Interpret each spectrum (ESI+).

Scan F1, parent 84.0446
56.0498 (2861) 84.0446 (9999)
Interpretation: Likely formula C4H5NO ([M+H]+, ion C4H6NO+). It comes off at 386 s.
Fragment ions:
  56.0498 = C3H6N+ loss of CO
  84.0446 = C4H6NO+ (precursor)

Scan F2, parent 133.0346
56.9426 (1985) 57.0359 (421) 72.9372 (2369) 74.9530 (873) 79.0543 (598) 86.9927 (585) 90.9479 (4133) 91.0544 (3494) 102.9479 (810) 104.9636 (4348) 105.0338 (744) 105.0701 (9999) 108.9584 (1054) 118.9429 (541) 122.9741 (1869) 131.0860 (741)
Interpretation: No annotation. It comes off at 322 s.

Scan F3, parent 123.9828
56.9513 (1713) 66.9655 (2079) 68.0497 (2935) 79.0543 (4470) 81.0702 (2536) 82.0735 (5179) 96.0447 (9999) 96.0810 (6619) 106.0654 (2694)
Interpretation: Unknown. It comes off at 392 s.

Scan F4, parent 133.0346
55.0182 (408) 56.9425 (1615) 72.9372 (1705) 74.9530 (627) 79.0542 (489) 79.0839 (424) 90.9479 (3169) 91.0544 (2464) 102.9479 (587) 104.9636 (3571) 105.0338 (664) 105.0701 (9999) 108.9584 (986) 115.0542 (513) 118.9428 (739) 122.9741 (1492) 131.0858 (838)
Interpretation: Unassigned. It comes off at 285 s.

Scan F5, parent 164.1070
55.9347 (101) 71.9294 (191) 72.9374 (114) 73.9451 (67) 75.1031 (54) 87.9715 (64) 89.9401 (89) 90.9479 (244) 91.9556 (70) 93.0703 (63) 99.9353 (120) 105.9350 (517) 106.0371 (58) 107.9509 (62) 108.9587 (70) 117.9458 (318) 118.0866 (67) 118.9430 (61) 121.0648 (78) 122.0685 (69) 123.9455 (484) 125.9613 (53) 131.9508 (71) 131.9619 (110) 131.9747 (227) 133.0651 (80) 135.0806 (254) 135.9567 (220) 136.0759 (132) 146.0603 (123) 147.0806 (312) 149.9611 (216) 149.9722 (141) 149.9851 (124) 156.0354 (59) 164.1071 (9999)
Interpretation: Likely formula C10H13NO ([M+H]+, ion C10H14NO+). It comes off at 273 s.

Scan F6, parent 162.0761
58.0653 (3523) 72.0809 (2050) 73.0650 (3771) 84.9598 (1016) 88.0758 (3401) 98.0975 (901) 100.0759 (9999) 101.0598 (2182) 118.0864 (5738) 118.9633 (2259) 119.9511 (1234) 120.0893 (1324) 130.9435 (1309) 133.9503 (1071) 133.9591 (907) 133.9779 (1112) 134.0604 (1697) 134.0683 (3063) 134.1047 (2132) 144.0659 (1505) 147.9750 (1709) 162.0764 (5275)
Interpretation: Mass differences fit H2O to 144.0659, CO2 to 118.0864, C2H2O3 to 88.0758. Candidate ion formulas, none certain: C6H12NO4+ 0.90. Under C6H12NO4+: fragment formulas: 144.0659 C6H10NO3+, 118.0864 C5H12NO2+, 101.0598 C5H9O2+, 100.0759 C5H10NO+, 88.0758 C4H10NO+, 73.0650 C4H9O+, 72.0809 C4H10N+, 58.0653 C3H8N+. It comes off at 238 s.

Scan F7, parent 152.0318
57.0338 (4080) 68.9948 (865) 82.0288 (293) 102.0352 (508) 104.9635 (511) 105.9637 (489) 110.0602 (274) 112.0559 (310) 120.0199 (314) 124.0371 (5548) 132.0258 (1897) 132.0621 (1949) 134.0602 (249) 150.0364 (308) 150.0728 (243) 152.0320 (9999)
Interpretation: Tentative composition C5H7NNaO3+. This ion alone may not settle the call. It comes off at 246 s.
Fragment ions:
  57.0338 = C3H5O+ loss of C2H2NNaO2
  68.9948 = CH2NaO2+ loss of C4H5NO
  82.0288 = C4H4NO+ loss of CH3NaO2
  124.0371 = C4H7NNaO2+ loss of CO
  152.0320 = C5H7NNaO3+ (precursor)

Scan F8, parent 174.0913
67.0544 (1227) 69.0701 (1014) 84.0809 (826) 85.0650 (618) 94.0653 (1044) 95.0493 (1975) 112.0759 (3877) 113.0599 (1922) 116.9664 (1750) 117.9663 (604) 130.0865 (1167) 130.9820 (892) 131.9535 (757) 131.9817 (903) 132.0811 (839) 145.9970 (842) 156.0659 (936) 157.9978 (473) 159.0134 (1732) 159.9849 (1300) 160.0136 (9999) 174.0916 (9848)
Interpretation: Fragments with one fitting formula: 132.0811 C9H10N+, 95.0493 C6H7O+, 94.0653 C6H8N+, 67.0544 C5H7+. It comes off at 309 s.

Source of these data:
Acquired on: Q Exactive HF
Study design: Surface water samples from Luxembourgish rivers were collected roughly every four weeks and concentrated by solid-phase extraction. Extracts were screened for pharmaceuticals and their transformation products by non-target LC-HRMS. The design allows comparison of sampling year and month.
Method: LC-HRMS Q Exactive HF, positive mode
Extract: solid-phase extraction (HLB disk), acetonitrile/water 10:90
Material: river surface water
Setting: river, Luxembourg monitoring
Study: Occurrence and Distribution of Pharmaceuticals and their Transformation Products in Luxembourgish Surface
